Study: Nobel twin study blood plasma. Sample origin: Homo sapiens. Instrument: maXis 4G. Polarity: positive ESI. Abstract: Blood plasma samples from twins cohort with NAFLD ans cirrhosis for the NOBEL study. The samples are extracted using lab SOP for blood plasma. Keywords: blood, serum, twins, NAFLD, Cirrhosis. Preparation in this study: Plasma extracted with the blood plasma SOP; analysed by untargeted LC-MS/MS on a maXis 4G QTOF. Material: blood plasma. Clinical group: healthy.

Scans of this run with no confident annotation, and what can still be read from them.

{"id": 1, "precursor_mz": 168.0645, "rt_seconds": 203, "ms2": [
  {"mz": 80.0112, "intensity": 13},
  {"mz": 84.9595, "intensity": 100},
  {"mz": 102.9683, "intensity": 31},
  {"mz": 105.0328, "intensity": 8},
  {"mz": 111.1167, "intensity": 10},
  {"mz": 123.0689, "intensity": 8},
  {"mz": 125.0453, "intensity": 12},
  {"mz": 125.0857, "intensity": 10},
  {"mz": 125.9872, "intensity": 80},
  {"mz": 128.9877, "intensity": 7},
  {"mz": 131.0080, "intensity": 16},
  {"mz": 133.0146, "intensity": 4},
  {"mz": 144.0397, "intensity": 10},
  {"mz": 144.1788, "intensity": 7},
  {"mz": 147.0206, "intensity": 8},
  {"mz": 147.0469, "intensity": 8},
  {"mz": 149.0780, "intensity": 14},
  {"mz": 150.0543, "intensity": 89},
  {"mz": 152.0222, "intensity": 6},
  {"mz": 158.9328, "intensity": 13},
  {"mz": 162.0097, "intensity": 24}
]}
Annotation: Precursor loses H2O to 150.0543. Low-mass fragments fit 105.0328 C7H5O+. Formula: undetermined. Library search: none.

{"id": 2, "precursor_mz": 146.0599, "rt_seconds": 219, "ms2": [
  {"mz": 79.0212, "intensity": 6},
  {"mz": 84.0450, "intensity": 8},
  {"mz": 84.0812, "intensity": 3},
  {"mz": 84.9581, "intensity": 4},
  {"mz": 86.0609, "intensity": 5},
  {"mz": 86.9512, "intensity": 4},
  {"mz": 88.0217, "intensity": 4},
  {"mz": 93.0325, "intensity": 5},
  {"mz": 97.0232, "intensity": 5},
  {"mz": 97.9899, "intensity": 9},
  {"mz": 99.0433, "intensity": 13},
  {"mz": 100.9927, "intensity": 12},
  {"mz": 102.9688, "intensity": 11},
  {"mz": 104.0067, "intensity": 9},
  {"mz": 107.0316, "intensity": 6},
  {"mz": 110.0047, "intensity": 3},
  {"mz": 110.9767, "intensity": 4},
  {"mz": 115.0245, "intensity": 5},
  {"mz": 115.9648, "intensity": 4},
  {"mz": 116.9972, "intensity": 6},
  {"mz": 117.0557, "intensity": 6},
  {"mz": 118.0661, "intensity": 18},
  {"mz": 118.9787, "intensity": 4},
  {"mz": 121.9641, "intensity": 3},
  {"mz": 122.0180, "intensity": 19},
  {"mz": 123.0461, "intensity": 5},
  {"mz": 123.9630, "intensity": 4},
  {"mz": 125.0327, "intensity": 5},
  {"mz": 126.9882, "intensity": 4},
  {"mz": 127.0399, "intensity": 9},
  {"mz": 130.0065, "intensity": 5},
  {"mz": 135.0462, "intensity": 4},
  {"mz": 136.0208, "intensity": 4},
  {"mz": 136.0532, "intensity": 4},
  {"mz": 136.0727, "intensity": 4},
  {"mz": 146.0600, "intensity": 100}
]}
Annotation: Tentative composition C9H8NO+.

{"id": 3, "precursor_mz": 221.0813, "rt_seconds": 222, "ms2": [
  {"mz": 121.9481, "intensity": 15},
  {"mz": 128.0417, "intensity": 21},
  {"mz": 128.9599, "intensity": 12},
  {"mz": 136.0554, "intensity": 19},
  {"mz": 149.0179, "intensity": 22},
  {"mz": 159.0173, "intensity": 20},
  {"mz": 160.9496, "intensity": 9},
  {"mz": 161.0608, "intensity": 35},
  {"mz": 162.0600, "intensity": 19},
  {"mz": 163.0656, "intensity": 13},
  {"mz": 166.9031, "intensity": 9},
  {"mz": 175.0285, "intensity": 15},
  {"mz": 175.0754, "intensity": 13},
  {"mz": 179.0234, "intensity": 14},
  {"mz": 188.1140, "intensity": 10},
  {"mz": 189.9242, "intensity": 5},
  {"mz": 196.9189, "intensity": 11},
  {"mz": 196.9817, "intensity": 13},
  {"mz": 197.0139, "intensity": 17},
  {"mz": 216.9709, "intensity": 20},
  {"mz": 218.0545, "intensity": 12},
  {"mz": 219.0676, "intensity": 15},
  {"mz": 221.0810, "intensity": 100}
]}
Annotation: Composition C12H13O4+; not identified further. This scan alone may not settle the call. Much of the strong signal is not assigned to this ion.

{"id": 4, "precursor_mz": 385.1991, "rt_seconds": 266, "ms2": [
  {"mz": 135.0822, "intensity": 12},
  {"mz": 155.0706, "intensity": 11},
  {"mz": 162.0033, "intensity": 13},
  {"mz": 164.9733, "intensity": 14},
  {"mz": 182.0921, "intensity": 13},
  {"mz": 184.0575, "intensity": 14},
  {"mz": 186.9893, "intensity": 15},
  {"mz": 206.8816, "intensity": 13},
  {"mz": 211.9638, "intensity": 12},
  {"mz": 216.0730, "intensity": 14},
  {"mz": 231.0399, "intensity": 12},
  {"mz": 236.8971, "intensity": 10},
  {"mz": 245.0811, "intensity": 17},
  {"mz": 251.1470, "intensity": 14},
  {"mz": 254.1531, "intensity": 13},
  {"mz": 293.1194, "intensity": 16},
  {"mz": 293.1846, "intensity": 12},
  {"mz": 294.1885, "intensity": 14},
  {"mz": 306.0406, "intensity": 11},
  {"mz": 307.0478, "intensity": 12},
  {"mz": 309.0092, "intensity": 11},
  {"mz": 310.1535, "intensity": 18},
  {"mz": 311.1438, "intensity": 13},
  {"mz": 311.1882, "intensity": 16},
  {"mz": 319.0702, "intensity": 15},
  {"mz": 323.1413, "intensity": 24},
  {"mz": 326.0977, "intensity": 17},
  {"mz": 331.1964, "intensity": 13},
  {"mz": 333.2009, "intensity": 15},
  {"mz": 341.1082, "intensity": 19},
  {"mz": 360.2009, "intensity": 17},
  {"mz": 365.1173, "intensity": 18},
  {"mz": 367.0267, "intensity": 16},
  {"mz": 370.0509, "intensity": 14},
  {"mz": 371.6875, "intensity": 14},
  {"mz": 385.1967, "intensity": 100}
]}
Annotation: Composition C21H30NaO5+; not identified further. This ion alone may not settle the call. Much of the strong signal is not assigned to this ion.

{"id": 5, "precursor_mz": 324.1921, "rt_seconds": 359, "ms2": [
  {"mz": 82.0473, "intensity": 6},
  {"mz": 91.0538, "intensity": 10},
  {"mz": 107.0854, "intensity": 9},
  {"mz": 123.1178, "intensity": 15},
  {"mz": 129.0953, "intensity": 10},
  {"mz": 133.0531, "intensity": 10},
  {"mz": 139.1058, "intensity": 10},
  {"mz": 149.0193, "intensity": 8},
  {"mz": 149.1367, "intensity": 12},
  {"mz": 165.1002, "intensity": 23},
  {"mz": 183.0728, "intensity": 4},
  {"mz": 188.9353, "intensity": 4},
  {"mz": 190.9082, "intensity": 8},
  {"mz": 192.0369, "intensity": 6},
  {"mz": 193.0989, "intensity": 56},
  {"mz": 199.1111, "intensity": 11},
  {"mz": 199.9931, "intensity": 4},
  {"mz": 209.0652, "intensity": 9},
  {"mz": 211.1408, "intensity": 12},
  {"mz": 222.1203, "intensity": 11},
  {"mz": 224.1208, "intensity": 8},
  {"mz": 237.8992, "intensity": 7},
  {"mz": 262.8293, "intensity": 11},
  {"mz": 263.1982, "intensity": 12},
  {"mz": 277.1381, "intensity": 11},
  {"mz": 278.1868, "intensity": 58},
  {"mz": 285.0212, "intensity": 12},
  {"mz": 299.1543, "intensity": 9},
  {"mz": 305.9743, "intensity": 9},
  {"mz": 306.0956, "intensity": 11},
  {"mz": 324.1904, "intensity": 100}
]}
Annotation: Precursor loses CH2O2 to 278.1868. Low-mass fragments fit 107.0854 C8H11+, 91.0538 C7H7+. Commonly read as 91.0538 (benzyl or tropylium), though other structures fit. Formula: undetermined. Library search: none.

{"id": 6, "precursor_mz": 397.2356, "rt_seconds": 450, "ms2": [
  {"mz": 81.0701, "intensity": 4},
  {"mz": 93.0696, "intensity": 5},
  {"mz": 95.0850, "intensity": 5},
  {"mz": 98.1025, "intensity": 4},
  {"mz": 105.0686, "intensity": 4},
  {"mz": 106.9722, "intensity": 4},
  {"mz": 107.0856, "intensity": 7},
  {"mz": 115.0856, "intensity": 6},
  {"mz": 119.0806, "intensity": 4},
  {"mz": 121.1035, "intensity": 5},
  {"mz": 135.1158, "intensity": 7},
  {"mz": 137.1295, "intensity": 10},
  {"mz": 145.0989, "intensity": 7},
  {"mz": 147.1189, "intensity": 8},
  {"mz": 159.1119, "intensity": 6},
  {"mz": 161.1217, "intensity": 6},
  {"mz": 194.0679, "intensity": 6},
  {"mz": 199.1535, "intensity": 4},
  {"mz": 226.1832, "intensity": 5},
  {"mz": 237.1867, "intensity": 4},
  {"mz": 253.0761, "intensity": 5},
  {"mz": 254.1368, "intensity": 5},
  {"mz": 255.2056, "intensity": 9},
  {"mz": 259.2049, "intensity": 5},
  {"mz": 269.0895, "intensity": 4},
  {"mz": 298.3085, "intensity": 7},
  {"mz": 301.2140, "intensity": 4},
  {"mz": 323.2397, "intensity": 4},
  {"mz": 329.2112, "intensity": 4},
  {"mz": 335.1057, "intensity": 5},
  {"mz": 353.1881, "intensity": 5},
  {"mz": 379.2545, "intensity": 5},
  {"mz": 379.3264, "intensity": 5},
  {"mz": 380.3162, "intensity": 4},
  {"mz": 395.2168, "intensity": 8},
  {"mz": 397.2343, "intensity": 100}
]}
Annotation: Tentative composition C23H34NaO4+. This scan alone may not settle the call.

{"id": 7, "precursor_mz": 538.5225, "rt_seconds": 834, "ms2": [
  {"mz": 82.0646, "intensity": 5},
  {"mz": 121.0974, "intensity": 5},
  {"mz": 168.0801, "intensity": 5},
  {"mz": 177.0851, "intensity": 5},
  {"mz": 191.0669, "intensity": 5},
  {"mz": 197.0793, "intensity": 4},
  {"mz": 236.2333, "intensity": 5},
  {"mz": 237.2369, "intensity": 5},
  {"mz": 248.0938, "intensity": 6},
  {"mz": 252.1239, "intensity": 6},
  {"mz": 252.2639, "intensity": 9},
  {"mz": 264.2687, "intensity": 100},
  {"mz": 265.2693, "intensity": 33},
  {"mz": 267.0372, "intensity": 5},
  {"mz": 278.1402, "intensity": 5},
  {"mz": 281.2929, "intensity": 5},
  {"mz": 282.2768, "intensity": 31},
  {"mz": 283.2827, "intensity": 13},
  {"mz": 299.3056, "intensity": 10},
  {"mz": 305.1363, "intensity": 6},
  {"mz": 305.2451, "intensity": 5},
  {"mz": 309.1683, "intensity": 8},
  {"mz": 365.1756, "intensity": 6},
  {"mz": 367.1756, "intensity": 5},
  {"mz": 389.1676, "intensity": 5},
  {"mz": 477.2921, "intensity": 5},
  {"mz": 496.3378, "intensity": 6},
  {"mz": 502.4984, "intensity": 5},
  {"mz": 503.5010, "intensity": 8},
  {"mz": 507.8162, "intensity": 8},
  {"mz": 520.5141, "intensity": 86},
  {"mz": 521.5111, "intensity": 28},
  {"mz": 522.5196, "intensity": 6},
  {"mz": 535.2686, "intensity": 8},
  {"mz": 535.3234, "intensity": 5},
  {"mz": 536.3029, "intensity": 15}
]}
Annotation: Low-mass fragments fit 121.0974 C4H13N2O2+, 82.0646 C5H8N+. Formula: undetermined. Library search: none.

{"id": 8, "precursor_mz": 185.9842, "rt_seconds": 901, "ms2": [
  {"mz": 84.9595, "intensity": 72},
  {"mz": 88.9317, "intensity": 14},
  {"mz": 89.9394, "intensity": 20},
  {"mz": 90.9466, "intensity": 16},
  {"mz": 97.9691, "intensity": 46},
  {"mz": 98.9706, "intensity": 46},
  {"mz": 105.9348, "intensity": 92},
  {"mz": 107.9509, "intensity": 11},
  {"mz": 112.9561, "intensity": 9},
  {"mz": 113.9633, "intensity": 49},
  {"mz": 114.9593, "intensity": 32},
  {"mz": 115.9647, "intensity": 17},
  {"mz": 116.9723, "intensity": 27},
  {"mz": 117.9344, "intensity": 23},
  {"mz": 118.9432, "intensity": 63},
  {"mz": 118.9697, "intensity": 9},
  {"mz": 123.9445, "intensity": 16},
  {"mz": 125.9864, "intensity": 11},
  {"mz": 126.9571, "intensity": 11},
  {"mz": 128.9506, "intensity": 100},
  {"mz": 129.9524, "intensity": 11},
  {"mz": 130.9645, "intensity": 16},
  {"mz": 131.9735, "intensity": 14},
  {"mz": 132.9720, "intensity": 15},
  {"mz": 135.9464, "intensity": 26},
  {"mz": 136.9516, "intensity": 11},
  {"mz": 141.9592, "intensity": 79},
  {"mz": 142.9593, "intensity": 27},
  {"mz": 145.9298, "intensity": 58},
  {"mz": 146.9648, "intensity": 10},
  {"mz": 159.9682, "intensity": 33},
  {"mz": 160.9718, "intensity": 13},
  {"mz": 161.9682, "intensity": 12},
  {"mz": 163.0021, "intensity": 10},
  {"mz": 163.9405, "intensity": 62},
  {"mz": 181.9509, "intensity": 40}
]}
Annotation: Reads as inorganic or metal-containing ion.
